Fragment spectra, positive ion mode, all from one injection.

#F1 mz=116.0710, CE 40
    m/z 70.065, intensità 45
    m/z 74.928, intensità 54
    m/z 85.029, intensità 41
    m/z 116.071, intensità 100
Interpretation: C5H10NO2+; most likely C5H9NO2 as [M+H]+. No structure assigned. The spectrum may be mixed. RT = 1449 s.
Ranked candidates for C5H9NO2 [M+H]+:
Proline, O=C(O)C1CCCN1: 0.41
Allylglycine, C=CCC(N)C(=O)O: 0.05
2-hydroxy-N-methylcyclopropane-1-carboxamide, CNC(=O)C1CC1O: 0.03
other: 0.51

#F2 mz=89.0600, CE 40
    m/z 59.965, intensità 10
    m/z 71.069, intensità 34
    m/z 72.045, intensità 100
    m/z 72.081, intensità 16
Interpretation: Best ion formula, uncertain: C4H9O2+. Possibly formed in the source. RT = 1450 s

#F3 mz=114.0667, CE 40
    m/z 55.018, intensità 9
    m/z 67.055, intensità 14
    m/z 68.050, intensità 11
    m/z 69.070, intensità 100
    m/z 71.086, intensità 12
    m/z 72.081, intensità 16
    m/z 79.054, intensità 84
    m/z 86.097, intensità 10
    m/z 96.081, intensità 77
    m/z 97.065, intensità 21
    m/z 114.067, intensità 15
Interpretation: Composition C4H8N3O+; not identified further. The spectrum may be mixed. RT = 1450 s

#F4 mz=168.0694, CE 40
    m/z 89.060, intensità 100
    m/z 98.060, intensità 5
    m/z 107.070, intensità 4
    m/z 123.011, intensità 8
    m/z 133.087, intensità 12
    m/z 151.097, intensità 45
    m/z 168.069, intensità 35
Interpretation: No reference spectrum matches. Formula: undetermined. By mass alone: 89.060 C4H9O2+. Commonly read as 89.060 (polyethylene glycol unit), though other structures fit. The spectrum may be mixed. RT = 1450 s

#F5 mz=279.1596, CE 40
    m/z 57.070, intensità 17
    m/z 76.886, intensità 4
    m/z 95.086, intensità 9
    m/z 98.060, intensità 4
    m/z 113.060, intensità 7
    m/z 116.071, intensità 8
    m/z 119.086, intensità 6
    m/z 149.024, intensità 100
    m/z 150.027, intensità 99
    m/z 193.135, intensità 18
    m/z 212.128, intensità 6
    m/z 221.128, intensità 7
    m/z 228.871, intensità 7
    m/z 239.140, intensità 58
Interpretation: C16H23O4+; most likely C16H22O4 as [M+H]+. No structure assigned. Much of the strong signal is not assigned to this ion. RT = 1450 s

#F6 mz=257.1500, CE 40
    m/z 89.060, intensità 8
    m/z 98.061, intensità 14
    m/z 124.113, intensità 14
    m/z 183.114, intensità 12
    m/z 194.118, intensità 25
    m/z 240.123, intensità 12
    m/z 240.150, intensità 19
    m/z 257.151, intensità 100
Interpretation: Main product ions: 240.123 C12H18NO4+, 194.118 C11H16NO2+, 124.113 C8H14N+, 98.061 C5H8NO+. Best ion formula, uncertain: C12H21N2O4+. RT = 1451 s.
Ranked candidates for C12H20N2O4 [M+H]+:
2-amino-6-(3-prop-2-ynoxypropanoylamino)hexanoic acid, C#CCOCCC(=O)NCCCCC(N)C(=O)O: 0.11
other: 0.89

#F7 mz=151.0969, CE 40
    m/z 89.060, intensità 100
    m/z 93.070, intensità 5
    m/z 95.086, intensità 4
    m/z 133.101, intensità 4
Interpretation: Tentatively Triethylene glycol, OCCOCCOCCO or a related isomer (C6H14O4, [M+H]+). Likely class: Organooxygen compounds. RT = 1451 s.
Ranked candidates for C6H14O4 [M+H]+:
Triethylene glycol, OCCOCCOCCO: 0.45
other: 0.55

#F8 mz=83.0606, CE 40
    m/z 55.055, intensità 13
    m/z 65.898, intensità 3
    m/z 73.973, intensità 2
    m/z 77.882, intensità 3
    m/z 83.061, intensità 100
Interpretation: Composition C4H7N2+; not identified further. RT = 1451 s

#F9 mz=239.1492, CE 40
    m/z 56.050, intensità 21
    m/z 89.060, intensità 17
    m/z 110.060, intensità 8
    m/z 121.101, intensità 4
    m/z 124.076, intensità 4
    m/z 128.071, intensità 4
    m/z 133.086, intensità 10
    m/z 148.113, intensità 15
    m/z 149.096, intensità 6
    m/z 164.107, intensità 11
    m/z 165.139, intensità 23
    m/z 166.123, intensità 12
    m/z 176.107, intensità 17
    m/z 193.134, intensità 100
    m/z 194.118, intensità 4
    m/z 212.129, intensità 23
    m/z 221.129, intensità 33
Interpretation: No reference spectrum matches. Formula: undetermined. By mass alone: 165.139 C10H17N2+, 89.060 C4H9O2+, 56.050 C3H6N+. Commonly read as 89.060 (polyethylene glycol unit), though other structures fit. The spectrum may be mixed. RT = 1451 s

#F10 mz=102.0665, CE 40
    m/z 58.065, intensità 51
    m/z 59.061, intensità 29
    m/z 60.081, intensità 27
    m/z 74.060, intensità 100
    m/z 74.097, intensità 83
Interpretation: C3H8N3O+; most likely C3H7N3O as [M+H]+. No structure assigned. The spectrum may be mixed. RT = 1452 s

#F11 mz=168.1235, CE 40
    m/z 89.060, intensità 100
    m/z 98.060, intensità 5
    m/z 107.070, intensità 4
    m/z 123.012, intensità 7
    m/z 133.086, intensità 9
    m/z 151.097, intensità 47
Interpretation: Tentatively Triethylene glycol, OCCOCCOCCO or a related isomer (C6H14O4, [M+NH4]+). Likely class: Organooxygen compounds. RT = 1452 s.
Ranked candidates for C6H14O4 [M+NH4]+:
Triethylene glycol, OCCOCCOCCO: 0.49
other: 0.51

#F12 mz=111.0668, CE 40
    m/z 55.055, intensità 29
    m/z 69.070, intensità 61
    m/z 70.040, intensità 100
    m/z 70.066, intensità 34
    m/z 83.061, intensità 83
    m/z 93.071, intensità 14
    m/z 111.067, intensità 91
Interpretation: Composition C4H7N4+; not identified further. The spectrum may be mixed. RT = 1452 s

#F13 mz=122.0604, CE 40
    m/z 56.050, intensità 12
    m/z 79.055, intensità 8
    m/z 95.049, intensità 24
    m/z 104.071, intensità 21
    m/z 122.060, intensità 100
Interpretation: Peaks explained: 95.049 C6H7O+, 79.055 C6H7+, 56.050 C3H6N+. C7H8NO+; most likely C7H7NO as [M+H]+. No structure assigned. The spectrum may be mixed. RT = 1453 s.
Ranked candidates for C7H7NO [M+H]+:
Benzamide, NC(=O)c1ccccc1: 0.18
Formanilide, O=CNc1ccccc1: 0.05
other: 0.77

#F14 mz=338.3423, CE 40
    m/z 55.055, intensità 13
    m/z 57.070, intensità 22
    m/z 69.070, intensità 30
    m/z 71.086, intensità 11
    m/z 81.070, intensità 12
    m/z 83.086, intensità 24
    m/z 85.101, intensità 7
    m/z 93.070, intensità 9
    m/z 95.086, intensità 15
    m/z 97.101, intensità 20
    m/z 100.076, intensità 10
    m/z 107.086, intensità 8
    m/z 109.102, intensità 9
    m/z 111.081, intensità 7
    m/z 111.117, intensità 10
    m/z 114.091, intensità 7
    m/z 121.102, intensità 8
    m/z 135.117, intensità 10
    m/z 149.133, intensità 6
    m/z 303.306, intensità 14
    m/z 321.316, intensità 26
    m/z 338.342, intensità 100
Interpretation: Fragments: 321.316 C22H41O+, 69.070 C5H9+. C22H44NO+; most likely C22H43NO as [M+H]+. No structure assigned. RT = 1453 s

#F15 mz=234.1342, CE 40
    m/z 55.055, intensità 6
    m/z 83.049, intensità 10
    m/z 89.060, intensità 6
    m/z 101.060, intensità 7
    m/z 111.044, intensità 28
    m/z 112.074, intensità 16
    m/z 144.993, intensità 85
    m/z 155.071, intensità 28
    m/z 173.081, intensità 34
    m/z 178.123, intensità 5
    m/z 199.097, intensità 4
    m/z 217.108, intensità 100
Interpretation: Main product ions: 217.108 C10H17O5+, 173.081 C8H13O4+, 155.071 C8H11O3+, 111.044 C6H7O2+, 101.060 C5H9O2+, 83.049 C5H7O+. [M+NH4]+ of C10H16O5; probably Lactone G (AA-DEG), O=C1CCCCC(=O)OCCOCCO1 or a near isomer. RT = 1453 s.
Ranked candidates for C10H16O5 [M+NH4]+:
Lactone G (AA-DEG), O=C1CCCCC(=O)OCCOCCO1: 0.39
9,10-dimethyl-1,4,7-trioxacycloundecane-8,11-dione, CC1C(=O)OCCOCCOC(=O)C1C: 0.03
other: 0.58

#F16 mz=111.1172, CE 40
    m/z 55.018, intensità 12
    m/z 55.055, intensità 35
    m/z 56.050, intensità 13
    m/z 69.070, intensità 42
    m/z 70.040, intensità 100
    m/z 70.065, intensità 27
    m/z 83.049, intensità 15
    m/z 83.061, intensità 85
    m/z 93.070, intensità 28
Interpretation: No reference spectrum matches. Formula: undetermined. Precursor loses C3H6 to 69.070, C4H8 to 55.055. By mass alone: 69.070 C5H9+, 55.055 C4H7+. The spectrum may be mixed. RT = 1453 s

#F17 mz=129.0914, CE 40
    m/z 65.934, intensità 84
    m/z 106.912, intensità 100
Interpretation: Composition C7H13O2+; not identified further. This scan alone may not settle the call. The spectrum may be mixed. RT = 1453 s

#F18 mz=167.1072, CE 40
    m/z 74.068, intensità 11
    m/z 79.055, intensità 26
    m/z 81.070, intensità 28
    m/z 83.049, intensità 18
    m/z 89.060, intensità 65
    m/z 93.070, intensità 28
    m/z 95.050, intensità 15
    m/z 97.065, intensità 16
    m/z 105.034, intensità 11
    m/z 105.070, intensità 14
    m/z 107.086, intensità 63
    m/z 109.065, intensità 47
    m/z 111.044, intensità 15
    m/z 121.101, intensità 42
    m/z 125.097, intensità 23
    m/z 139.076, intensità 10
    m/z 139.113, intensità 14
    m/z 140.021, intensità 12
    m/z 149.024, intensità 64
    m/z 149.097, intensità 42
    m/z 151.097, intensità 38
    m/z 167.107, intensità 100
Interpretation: C10H15O2+; most likely C10H14O2 as [M+H]+. No structure assigned. This scan alone may not settle the call. The spectrum may be mixed. RT = 1454 s

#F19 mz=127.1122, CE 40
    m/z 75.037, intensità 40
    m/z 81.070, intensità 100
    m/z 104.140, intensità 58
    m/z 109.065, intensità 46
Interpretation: Composition C8H15O+; not identified further. The spectrum may be mixed. RT = 1454 s

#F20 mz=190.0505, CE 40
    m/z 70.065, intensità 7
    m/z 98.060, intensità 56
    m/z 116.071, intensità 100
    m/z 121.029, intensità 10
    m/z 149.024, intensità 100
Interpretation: Best ion formula, uncertain: C10H8NO3+. The spectrum may be mixed. RT = 1455 s

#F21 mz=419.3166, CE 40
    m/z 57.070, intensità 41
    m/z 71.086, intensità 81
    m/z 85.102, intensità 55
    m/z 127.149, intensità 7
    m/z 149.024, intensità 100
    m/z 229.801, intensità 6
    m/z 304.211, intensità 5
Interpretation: Main product ions: 149.024 C8H5O3+, 85.102 C6H13+, 71.086 C5H11+. C26H43O4+; most likely C26H42O4 as [M+H]+. No structure assigned. Likely class: Benzene and substituted derivatives. RT = 1456 s.
Ranked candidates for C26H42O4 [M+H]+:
Diisononyl phthalate, CC(C)CCCCCCOC(=O)c1ccccc1C(=O)OCCCCCCC(C)C: 0.30
Bis(3,5,5-trimethylhexyl) phthalate, CC(CCOC(=O)c1ccccc1C(=O)OCCC(C)CC(C)(C)C)CC(C)(C)C: 0.05
bis(2,4-dimethylheptyl) benzene-1,2-dicarboxylate, CCCC(C)CC(C)COC(=O)c1ccccc1C(=O)OCC(C)CC(C)CCC: 0.03
other: 0.62

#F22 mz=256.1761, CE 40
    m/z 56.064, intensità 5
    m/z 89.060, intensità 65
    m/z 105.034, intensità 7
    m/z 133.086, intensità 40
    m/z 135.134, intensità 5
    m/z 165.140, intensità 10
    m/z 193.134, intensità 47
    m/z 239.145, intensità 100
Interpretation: Best ion formula, uncertain: C10H26NO6+. The call may need more than this one scan. RT = 1456 s

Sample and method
Instrument: Thermo Q Exactive HF-X Orbitrap
Sample metadata: run type: pooled QC; method: positive ion data-dependent MS/MS; chromatography: HILIC; SeQuant ZIC- pHILIC (150 x 2.1mm,5um); material: Blood (serum)
Dataset: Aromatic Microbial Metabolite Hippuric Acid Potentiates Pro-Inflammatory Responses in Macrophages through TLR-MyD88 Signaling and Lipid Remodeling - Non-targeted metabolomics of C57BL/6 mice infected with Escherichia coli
